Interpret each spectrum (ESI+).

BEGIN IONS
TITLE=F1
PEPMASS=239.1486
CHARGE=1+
56.965 3
73.029 11 C3H5O2+ loss of C7H18O4
89.060 57 C4H9O2+ loss of C6H14O4
95.049 3
105.033 100 C7H5O+ loss of C3H18O5
106.037 10
133.086 21 C6H13O3+ loss of C4H10O3
151.096 3
178.111 3
179.001 5
187.117 4
195.049 10
195.123 6 C8H19O5+ loss of C2H4O
196.122 9
197.012 26
198.015 2
215.022 8
239.149 4 C10H23O6+ precursor
END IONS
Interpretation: Tentative composition C10H23O6+. May be an in-source fragment. tR 4.0 min.

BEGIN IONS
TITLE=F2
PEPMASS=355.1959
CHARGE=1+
69.070 8 C5H9+
73.029 93 C3H5O2+
79.054 5 C6H7+
81.070 8 C6H9+
87.044 5 C4H7O2+
89.060 100 C4H9O2+
91.054 8 C7H7+
93.070 5 C7H9+
103.075 5 C5H11O2+
105.070 5 C8H9+
117.070 12 C9H9+
119.085 6 C9H11+
131.085 4 C10H11+
133.086 53 C6H13O3+
133.101 7 C10H13+
161.096 5 C11H13O+ loss of C4H18O8
177.112 8 C8H17O4+ loss of C7H14O5
308.899 6
END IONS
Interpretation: Likely formula C15H30O9 ([M+H]+, ion C15H31O9+). tR 4.1 min.
Possible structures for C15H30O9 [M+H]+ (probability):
O=COCCOCCOCCOCCOCCOCCOCCO (in silico) 13%
O=C(O)CCOCCOCCOCCOCCOCCOCCO 7%
other 80%

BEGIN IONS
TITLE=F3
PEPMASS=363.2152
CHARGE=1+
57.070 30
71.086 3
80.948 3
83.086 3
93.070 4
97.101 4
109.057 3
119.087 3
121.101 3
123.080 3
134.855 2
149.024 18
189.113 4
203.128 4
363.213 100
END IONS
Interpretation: Tentative formulas, best first: C21H31O5+, score 0.73. If right, neutral C21H30O5, [M+H]+. Under C21H31O5+: assigned ions: 203.128 C10H19O4+, 189.113 C9H17O4+, 149.024 C8H5O3+, 123.080 C8H11O+, 121.101 C9H13+, 97.101 C7H13+, 93.070 C7H9+, 83.086 C6H11+, 71.086 C5H11+, 57.070 C4H9+. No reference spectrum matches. tR 4.1 min.

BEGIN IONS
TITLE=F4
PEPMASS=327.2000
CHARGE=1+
69.070 2
71.086 4
73.029 15 C3H5O2+
80.948 1
81.070 4
87.044 8 C4H7O2+
89.060 100 C4H9O2+ (*CCOCCO)
95.086 3
99.080 3
107.086 2
123.081 3
133.086 56 C6H13O3+ (*CCOCCOCCO)
177.112 13 C8H17O4+ (*CCOCCOCCOCCO)
195.122 1
239.149 2
283.174 14 C12H27O7+ loss of C2H4O
291.194 4
327.201 5 C14H31O8+ precursor
END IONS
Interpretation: [M+H]+ of C14H30O8, probably heptaethylene glycol, OCCOCCOCCOCCOCCOCCOCCO. Class: Organooxygen compounds. tR 4.1 min.
Possible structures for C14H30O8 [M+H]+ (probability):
heptaethylene glycol, OCCOCCOCCOCCOCCOCCOCCO 73%
other 27%

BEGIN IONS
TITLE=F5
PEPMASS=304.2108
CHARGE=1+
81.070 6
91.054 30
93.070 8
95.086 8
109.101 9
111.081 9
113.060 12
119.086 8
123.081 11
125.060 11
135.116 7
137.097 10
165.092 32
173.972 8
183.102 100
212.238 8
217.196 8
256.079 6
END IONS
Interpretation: Tentative formulas, best first: C15H30NO5+, score 0.63. Under C15H30NO5+: fragments: 165.092 C10H13O2+, 137.097 C9H13O+, 135.116 C10H15+, 125.060 C7H9O2+, 123.081 C8H11O+, 119.086 C9H11+, 113.060 C6H9O2+, 111.081 C7H11O+, 109.101 C8H13+, 95.086 C7H11+, 93.070 C7H9+, 91.054 C7H7+, 81.070 C6H9+. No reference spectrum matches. tR 4.1 min.

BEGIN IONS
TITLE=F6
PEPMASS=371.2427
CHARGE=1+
55.055 8 C4H7+
57.070 43 C4H9+
67.054 7 C5H7+
73.029 18 C3H5O2+
83.086 10 C6H11+
87.044 7 C4H7O2+
89.060 100 C4H9O2+
97.101 32 C7H13+
107.086 7 C8H11+
109.101 8 C8H13+
125.096 34 C8H13O+
127.112 19 C8H15O+
133.086 55 C6H13O3+
177.112 14 C8H17O4+ loss of C12H18O2
189.112 23 C9H17O4+ loss of C11H18O2
227.128 8 C12H19O4+ loss of C8H16O2
327.201 8
371.243 26 C20H35O6+ precursor
END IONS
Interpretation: Tentative composition C20H35O6+. This scan alone may not settle the call. tR 4.1 min.

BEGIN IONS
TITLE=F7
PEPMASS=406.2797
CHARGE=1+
55.055 4
57.070 34 C4H9+
80.948 5
83.086 5 C6H11+
97.101 26 C7H13+
107.086 5 C8H11+
109.101 5 C8H13+
125.096 44 C8H13O+
127.112 25 C8H15O+
171.102 6 C9H15O3+
189.112 41 C9H17O4+
201.148 53 C11H21O3+
227.128 48
228.133 4
245.137 25 C12H21O5+ loss of C8H19NO2
349.185 4
371.243 100 C20H35O6+ loss of H2O + NH3
372.246 5
END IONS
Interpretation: Tentative composition C20H40NO7+. tR 4.1 min.

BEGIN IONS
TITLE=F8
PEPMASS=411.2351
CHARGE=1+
52.895 4
57.070 4 C4H9+
63.955 4
69.070 4 C5H9+
71.086 8 C5H11+
80.948 8
81.070 4 C6H9+
85.065 6 C5H9O+
87.044 4 C4H7O2+
109.101 11 C8H13+
111.080 5 C7H11O+
125.095 6 C8H13O+
145.920 4
303.266 6
331.263 40
411.234 100 C20H36NaO7+ precursor
END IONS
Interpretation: Likely formula C20H36O7 ([M+Na]+, ion C20H36NaO7+). This ion alone may not settle the call. tR 4.1 min.

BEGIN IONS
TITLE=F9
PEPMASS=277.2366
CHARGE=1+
57.070 57 C4H9+
71.086 26 C5H11+
79.054 15 C6H7+ loss of C9H26O4
81.070 13 C6H9+ loss of C9H24O4
85.101 15 C6H13+ loss of C9H20O4
89.060 66
93.070 28 C7H9+ loss of C8H24O4
95.085 9 C7H11+ loss of C8H22O4
107.085 19 C8H11+ loss of C7H22O4
121.101 22 C9H13+ loss of C6H20O4
133.086 12
135.117 20 C10H15+ loss of C5H18O4
137.060 22
147.044 66
151.097 18 C6H15O4+ loss of C9H18
165.055 100
203.107 18
221.117 46
END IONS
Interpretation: Likely formula C15H32O4 ([M+H]+, ion C15H33O4+). tR 4.1 min.

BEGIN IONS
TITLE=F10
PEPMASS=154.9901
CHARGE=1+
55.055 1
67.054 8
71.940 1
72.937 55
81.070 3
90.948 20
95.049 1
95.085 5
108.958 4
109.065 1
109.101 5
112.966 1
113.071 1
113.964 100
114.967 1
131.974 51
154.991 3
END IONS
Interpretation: Likely inorganic or metal-containing ion. tR 4.1 min.

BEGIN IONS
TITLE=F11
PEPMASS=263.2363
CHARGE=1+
57.070 6 C4H9+
67.055 7 C5H7+ loss of C13H24O
69.070 5 C5H9+ loss of C13H22O
79.054 5 C6H7+ loss of C12H24O
81.070 31 C6H9+ loss of C12H22O
87.044 100
93.070 6 C7H9+ loss of C11H22O
95.086 38 C7H11+ loss of C11H20O
105.070 6 C8H9+ loss of C10H22O
107.086 9 C8H11+ loss of C10H20O
109.101 19 C8H13+ loss of C10H18O
119.086 6 C9H11+ loss of C9H20O
121.101 14 C9H13+ loss of C9H18O
123.117 7 C9H15+ loss of C9H16O
133.101 8 C10H13+ loss of C8H18O
149.133 6 C11H17+ loss of C7H14O
245.227 24 C18H29+ loss of H2O
263.236 41 C18H31O+ precursor
END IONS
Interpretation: Composition C18H31O+; not identified further. Class: Fatty Acyls. tR 4.1 min.

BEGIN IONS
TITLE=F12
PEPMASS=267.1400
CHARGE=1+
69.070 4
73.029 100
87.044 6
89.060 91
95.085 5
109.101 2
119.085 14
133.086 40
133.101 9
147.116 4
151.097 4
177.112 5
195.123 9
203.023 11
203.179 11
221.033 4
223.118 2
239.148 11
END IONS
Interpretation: By mass alone: 133.101 C10H13+, 119.085 C9H11+, 89.060 C4H9O2+, 87.044 C4H7O2+, 73.029 C3H5O2+. No confident formula. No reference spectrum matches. tR 4.2 min.

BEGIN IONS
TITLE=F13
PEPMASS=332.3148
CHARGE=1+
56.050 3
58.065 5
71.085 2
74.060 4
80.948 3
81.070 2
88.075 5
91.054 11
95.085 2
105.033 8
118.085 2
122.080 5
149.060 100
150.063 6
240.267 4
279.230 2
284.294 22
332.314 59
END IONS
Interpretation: Composition C19H42NO3+; not identified further. This scan alone may not settle the call. tR 4.2 min.

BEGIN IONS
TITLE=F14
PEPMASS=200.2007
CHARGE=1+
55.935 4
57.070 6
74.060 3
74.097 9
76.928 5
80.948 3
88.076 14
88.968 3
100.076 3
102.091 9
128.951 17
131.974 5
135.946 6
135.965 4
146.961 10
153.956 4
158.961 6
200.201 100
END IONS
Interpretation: Likely formula C12H25NO ([M+H]+, ion C12H26NO+). tR 4.2 min.

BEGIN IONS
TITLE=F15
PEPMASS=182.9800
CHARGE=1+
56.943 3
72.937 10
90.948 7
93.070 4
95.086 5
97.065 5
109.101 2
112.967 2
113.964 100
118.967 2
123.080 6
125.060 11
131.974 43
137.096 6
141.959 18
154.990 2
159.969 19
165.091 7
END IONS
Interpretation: Likely inorganic or metal-containing ion. tR 4.2 min.

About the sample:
Source given for the study: environmental samples
Instrument: Q Exactive
Preparation in this study: C18 reversed-phase UHPLC on a Thermo Q Exactive, positive-mode data-dependent LC-MS/MS.
Method: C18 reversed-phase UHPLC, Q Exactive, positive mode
Dataset: EMP 500 Metabolomics
